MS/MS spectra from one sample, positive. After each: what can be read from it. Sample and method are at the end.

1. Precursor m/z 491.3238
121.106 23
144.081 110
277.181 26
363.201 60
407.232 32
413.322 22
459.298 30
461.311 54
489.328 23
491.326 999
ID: Mass differences fit CH2O to 461.311, CH4O to 459.298. Low-mass fragments fit 144.081 C10H10N+. tR 7.8 min.

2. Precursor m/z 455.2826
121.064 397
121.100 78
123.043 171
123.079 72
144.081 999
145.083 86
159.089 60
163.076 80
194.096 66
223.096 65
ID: Low-mass fragments fit 144.081 C10H10N+. tR 7.9 min.

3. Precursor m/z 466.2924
109.100 53 C8H13+
144.080 999 C10H10N+
145.084 79
188.070 57 C11H10NO2+
266.188 101 C17H25NNa+
298.181 47 C19H24NO2+ (C8H17NaO2 lost)
315.202 75
410.262 66
430.293 50
466.293 137 C27H41NNaO4+ (precursor)
ID: A weak lead: FA 18:2 amide of tyrosine, C27H41NO4, [M+Na]+. This ion alone may not settle the call. Confidence 0.56. tR 8.0 min.

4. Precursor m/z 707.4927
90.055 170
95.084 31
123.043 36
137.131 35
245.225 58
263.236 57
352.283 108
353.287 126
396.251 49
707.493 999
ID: Low-mass fragments fit 90.055 C3H8NO2+. tR 8.1 min.

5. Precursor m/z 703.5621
81.071 145
89.060 183
90.055 999 C3H8NO2+
95.086 220 C7H11+
123.115 173
245.226 391 C18H29+
263.238 438
352.287 670 C24H36N2+•
353.284 152 C25H37O+
396.250 191 C22H36O6+•
ID: A weak lead: FA 18:2 amide of alanine, C21H37NO3, [2M+H]+. This ion alone may not settle the call. Confidence 0.53. tR 8.1 min.

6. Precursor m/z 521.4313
223.181 186
224.164 72 C13H22NO2+
241.192 300
242.176 543 C13H24NO3+
243.179 84
259.200 153 C13H27N2O3+
334.310 999 C22H40NO+ (C9H17NO3 lost)
335.314 229
351.337 185 C22H43N2O+ (C9H14O3 lost)
521.432 59 C31H57N2O4+ (precursor)
ID: Tentative composition C31H57N2O4+. Confidence 0.54. tR 8.2 min.

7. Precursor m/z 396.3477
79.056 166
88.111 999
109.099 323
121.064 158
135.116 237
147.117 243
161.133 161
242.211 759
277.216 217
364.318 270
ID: The ion is C24H46NO3+. tR 8.2 min.

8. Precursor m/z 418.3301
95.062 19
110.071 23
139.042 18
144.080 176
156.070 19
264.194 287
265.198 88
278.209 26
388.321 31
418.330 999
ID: Low-mass fragments fit 144.080 C10H10N+, 110.071 C5H8N3+. tR 8.3 min.

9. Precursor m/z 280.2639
81.070 499 C6H9+ (C12H25NO lost)
91.054 273 C7H7+ (C11H27NO lost)
93.070 394 C7H9+ (C11H25NO lost)
95.085 999 C7H11+ (C11H23NO lost)
105.069 254 C8H9+ (C10H25NO lost)
107.085 320 C8H11+ (C10H23NO lost)
109.101 594 C8H13+ (C10H21NO lost)
119.085 370 C9H11+ (C9H23NO lost)
133.101 360 C10H13+ (C8H21NO lost)
147.118 317
ID: A weak lead: FA 18:2 amide, C18H33NO, [M+H]+. Confidence 0.64. tR 8.3 min.

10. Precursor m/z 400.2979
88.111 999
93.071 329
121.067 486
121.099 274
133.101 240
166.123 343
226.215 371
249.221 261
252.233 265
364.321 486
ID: Mass differences fit HCl to 364.321. Low-mass fragments fit 166.123 C10H16NO+, 133.101 C10H13+. tR 8.3 min.

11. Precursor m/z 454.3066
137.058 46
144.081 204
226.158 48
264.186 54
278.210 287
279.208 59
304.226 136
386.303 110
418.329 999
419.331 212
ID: Mass differences fit HCl to 418.329. Low-mass fragments fit 144.081 C10H10N+. tR 8.3 min.

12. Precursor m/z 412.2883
81.070 58 C6H9+
95.085 82 C7H11+
102.055 79 C4H8NO2+
104.053 584 C4H10NS+
133.032 757 C5H9O2S+
150.058 999 C5H12NO2S+
151.061 60
318.279 71 C21H36NO+ (C2H6O2S lost)
364.286 316 C22H38NO3+ (CH4S lost)
365.289 77
ID: A weak lead: FA 18:2 amide of methionine, C23H41NO3S, [M+H]+. Confidence 0.60. tR 8.4 min.

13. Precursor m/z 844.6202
116.070 592 C5H10NO2+
159.092 289 C10H11N2+
188.070 699 C11H10NO2+
205.097 760 C11H13N2O2+
206.100 103
378.301 999 C23H40NO3+
379.304 260
421.321 127 C28H41N2O+
467.328 289 C29H43N2O3+
468.331 96
ID: Tentative composition C52H82N3O6+. This ion alone may not settle the call. Confidence 0.70. tR 8.4 min.

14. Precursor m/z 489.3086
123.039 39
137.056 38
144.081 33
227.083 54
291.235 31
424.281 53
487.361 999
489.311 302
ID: The ion is C29H42N2NaO3+. This ion alone may not settle the call. Much of the strong signal is not assigned to this ion. tR 8.5 min.

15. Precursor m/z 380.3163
81.070 209 C6H9+
93.070 82 C7H9+
95.086 204 C7H11+
109.101 93 C8H13+
116.069 111 C5H10NO2+
118.086 999 C5H12NO2+
119.088 95
121.101 61 C9H13+
133.100 65
161.131 59
ID: A weak lead: FA 18:2 amide of norvaline, C23H41NO3, [M+H]+. Confidence 0.56. tR 8.5 min.

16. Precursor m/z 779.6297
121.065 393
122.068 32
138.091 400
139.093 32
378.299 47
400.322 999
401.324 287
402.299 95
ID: Low-mass fragments fit 138.091 C8H12NO+, 121.065 C8H9O+. tR 8.5 min.

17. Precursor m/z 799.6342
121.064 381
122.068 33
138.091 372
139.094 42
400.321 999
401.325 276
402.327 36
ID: Possibly a dimer of the ion at 400.321. Low-mass fragments fit 138.091 C8H12NO+, 121.064 C8H9O+. tR 8.5 min.

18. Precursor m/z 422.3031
121.064 83 C8H9O+
123.040 58
144.081 204 C10H10N+
211.096 35 C12H14NNaO+•
422.304 999 C26H41NNaO2+ (precursor)
ID: Tentative composition C26H41NNaO2+. This ion alone may not settle the call. Confidence 0.78. tR 8.5 min.

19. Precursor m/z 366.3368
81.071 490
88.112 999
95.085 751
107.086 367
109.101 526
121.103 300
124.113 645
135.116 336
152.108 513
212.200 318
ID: The ion is C23H44NO2+. tR 8.5 min.

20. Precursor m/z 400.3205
88.112 151 C5H14N+
121.064 999 C8H9O+
121.100 67 C9H13+
122.067 85
123.041 85
135.116 112 C10H15+
138.090 100 C8H12NO+
147.116 67
175.148 82 C13H19+
252.232 106 C16H30NO+ (C10H12O lost)
ID: C26H42NO2+; most likely C26H41NO2 as [M+H]+. No structure assigned. Confidence 0.76. tR 8.6 min.

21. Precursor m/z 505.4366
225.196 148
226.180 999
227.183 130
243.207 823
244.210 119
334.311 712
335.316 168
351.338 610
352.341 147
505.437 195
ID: Candidate ion formulas, none certain: C31H57N2O3+, score 0.76. If right, neutral C31H56N2O3, [M+H]+. Under C31H57N2O3+: peaks explained: 351.338 C22H43N2O+, 334.311 C22H40NO+, 243.207 C13H27N2O2+, 226.180 C13H24NO2+, 225.196 C13H25N2O+. tR 8.6 min.

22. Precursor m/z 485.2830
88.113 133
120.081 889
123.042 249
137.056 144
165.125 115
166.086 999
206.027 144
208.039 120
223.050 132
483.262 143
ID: Low-mass fragments fit 120.081 C8H10N+. Possible markers: 120.081 (phenylalanine immonium). tR 8.6 min.

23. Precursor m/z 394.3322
81.070 74 C6H9+
86.096 979 C5H12N+
87.099 51
95.085 115 C7H11+
109.101 63 C8H13+
121.100 39
123.117 38
132.102 999 C6H14NO2+
133.103 96
263.238 42
ID: A weak lead: FA 18:2 amide of leucine, C24H43NO3, [M+H]+. Confidence 0.64. tR 8.6 min.

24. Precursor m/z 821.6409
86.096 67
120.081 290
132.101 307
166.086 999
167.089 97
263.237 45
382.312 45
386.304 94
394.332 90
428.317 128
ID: Low-mass fragments fit 120.081 C8H10N+, 86.096 C5H12N+. Possible markers: 120.081 (phenylalanine immonium). tR 8.6 min.

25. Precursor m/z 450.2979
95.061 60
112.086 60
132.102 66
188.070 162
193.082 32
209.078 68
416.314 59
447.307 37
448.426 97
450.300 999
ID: Low-mass fragments fit 132.102 C6H14NO2+, 112.086 C5H10N3+, 95.061 C5H7N2+. tR 8.6 min.

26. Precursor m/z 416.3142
120.080 233 C8H10N+
123.041 49 C5H8NaO2+
154.084 69 C6H13NNaO2+
166.087 69 C9H12NO2+
197.079 31
209.079 30
303.232 30 C20H31O2+ (C4H12NNaO lost)
413.324 51
414.330 47
416.314 999 C24H43NNaO3+ (precursor)
ID: Likely the lipid FA 18:2 amide of leucine (C24H43NO3, [M+Na]+). Confidence 0.76. tR 8.7 min.

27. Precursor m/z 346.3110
88.112 729 C5H14N+
91.054 624 C7H7+
93.070 940 C7H9+
107.086 999 C8H11+
119.085 736 C9H11+
121.101 759 C9H13+
133.101 876 C10H13+
135.117 789 C10H15+
161.134 613
175.149 692 C13H19+ (C10H21NO lost)
ID: Tentatively N-pentyloctadeca-6,9,12,15-tetraenamide, CCC=CCC=CCC=CCC=CCCCCC(=O)NCCCCC or a related isomer (C23H39NO, [M+H]+). Confidence 0.62. tR 8.7 min.
Candidates for C23H39NO [M+H]+, with the chance of each: N-pentyloctadeca-6,9,12,15-tetraenamide, CCC=CCC=CCC=CCC=CCCCCC(=O)NCCCCC, p=0.62; something else, p=0.38

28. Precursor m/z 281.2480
81.070 601 C6H9+
83.086 770 C6H11+ (C12H22O2 lost)
93.070 572 C7H9+ (C11H24O2 lost)
95.086 999 C7H11+ (C11H22O2 lost)
97.101 458 C7H13+ (C11H20O2 lost)
107.085 457 C8H11+ (C10H22O2 lost)
109.101 575 C8H13+ (C10H20O2 lost)
119.085 411 C9H11+ (C9H22O2 lost)
121.101 459 C9H13+ (C9H20O2 lost)
133.101 803 C10H13+ (C8H20O2 lost)
ID: A weak lead: FA 18:1;O, C18H34O3, [M+H-H2O]+. Confidence 0.55. tR 8.7 min.

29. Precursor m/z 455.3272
95.085 77 C7H11+
130.065 436 C9H8N+
136.075 337 C8H10NO+
148.076 999 C9H10NO+
149.078 97
158.060 379 C10H8NO+
164.071 59 C9H10NO2+
176.070 65 C10H10NO2+
292.265 99
334.277 122
ID: Tentative composition C28H43N2O3+. Confidence 0.74. tR 8.7 min.

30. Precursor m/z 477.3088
133.088 46
144.080 81 C10H10N+
198.053 584 C10H9NNaO2+
209.082 48
403.312 47 C28H39N2+ (H3NaO3 lost)
474.345 68
475.275 65
475.341 97
477.311 999 C28H42N2NaO3+ (precursor)
ID: Tentative composition C28H42N2NaO3+. This ion alone may not settle the call. Confidence 0.73. tR 8.7 min.

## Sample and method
MS platform: maXis
Preparation in this study: Fatty acids chemically coupled to amines; crude mixtures analysed by LC-MS/MS on a Bruker maXis Q-ToF in positive mode, Kinetex polar C18 column, water/acetonitrile with 0.1% formic acid gradient.
Sample metadata: run type: standard; material: synthetic N-acyl amide mixture from C18:2 fatty acid; method: LC-MS/MS positive mode, maXis Q-ToF
Dataset: Synthetic mixtures of acyl amides
